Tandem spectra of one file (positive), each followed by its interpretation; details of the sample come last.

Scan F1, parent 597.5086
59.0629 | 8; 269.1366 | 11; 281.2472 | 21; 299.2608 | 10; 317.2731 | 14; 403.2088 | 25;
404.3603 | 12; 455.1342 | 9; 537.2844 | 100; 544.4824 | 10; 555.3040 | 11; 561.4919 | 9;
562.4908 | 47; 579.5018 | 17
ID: Composition C36H69O6+; not identified further. Another ion of the same compound would help confirm this. tR 173 s.

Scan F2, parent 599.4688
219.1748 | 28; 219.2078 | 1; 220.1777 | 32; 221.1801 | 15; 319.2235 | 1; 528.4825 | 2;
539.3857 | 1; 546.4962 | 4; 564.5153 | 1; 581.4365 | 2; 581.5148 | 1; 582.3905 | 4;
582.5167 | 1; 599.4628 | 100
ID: Best ion formula, uncertain: C36H64NaO5+. Another ion of the same compound would help confirm this. tR 193 s.

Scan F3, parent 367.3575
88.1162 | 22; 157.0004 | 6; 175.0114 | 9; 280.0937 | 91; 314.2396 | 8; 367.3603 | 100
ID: C24H47O2+; most likely C24H46O2 as [M+H]+. No structure assigned. tR 215 s.

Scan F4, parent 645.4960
184.0728 | 57 <C5H15NO4P+>; 219.2256 | 2; 333.2551 | 1; 627.4980 | 2; 645.4983 | 100 <C35H70N2O6P+ precursor>
ID: Probably SM 30:2;O2, C35H69N2O6P, as [M+H]+. tR 226 s.

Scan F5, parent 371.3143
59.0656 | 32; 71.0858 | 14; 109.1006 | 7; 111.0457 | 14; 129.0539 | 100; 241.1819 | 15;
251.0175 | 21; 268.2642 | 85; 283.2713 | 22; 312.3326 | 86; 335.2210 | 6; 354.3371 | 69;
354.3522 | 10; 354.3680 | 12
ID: By mass alone: 109.1006 C8H13+, 71.0858 C5H11+. tR 228 s.

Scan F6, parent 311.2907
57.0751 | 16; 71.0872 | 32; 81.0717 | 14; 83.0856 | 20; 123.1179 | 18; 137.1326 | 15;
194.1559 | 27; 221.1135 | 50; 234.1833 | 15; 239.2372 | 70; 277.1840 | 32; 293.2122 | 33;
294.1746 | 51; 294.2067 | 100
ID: By mass alone: 83.0856 C6H11+. tR 238 s.

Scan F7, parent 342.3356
57.0716 | 7; 83.0864 | 8 <C6H11+>; 143.1054 | 8; 149.1330 | 7 <C11H17+>; 157.1227 | 9 <C9H17O2+>; 195.1805 | 7;
213.1842 | 10 <C13H25O2+>; 227.1981 | 14; 251.2392 | 7; 255.2343 | 8; 289.2900 | 14 <C21H37+>; 307.2997 | 18 <C21H39O+>;
325.3108 | 99 <C21H41O2+>; 342.3355 | 100 <C21H44NO2+ precursor>
ID: Best ion formula, uncertain: C21H44NO2+. tR 244 s.

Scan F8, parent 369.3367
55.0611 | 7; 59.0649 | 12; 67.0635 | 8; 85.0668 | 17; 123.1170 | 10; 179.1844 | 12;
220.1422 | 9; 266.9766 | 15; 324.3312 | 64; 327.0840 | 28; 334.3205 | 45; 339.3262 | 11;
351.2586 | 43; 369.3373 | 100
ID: Best ion formula, uncertain: C23H45O3+. Another ion of the same compound would help confirm this. tR 244 s.

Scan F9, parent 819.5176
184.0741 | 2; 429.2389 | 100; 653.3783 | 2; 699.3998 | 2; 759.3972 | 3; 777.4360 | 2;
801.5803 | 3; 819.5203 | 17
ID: Best ion formula, uncertain: C44H77NaO10P+. Another ion of the same compound would help confirm this. tR 248 s.

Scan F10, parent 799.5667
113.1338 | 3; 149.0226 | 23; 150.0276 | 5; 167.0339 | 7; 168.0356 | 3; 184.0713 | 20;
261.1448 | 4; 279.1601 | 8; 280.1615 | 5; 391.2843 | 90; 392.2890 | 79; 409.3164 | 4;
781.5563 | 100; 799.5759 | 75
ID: Best ion formula, uncertain: C44H81NO9P+. What was isolated is the M+1 isotope of that ion. tR 263 s.

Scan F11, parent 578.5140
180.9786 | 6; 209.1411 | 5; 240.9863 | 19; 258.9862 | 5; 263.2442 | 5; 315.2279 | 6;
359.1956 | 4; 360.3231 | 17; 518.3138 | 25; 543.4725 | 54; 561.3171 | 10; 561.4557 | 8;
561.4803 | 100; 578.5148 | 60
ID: Best ion formula, uncertain: C36H68NO4+. A better scan would help confirm this. tR 270 s.

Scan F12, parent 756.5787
184.0740 | 22 <C9H12O4+•>; 267.2159 | 6; 327.3046 | 9 <C24H39+>; 353.3203 | 8 <C26H41+>; 366.3691 | 13; 463.4368 | 7;
515.4659 | 8 <C31H63O5+>; 545.5061 | 100 <C40H65+>; 597.4927 | 17; 639.4432 | 15; 697.4431 | 10; 697.5182 | 7;
698.5348 | 19 <C43H72NO6+>; 738.5094 | 31
ID: Best ion formula, uncertain: C46H78NO7+. tR 305 s.

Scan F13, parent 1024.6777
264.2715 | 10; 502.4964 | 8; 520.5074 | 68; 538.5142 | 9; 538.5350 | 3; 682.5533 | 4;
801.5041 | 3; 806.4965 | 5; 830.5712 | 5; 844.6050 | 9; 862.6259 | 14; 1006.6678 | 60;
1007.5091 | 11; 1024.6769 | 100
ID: Composition C52H98NO18+; not identified further. tR 343 s.

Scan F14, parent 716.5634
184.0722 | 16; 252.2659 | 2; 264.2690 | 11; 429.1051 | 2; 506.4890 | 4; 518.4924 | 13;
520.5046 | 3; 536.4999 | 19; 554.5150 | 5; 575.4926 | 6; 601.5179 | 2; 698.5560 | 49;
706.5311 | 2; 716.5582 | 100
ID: Mass differences fit H2O to 698.5560, C6H12O6 to 536.4999. Tentative formulas, best first: C38H79NNaO9+ (79% of fragment height). tR 359 s.

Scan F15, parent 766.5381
146.9827 | 1 <C2H5NaO4P+>; 184.0740 | 4; 339.2784 | 1; 561.4890 | 3; 583.4697 | 8; 623.5107 | 1;
624.5076 | 2 <C35H72NNaO4P+>; 625.5094 | 13; 707.4642 | 13 <C38H69NaO8P+>; 708.5318 | 1; 708.5590 | 1; 756.5577 | 1;
758.5933 | 1; 766.5350 | 100 <C41H78NNaO8P+ precursor>
ID: Best ion formula, uncertain: C41H78NNaO8P+. tR 359 s.

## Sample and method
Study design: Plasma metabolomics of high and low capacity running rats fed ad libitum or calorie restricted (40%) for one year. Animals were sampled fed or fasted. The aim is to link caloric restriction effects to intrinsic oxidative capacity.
Run type: pooled QC
Method: reversed phase LC-QTOF
Project: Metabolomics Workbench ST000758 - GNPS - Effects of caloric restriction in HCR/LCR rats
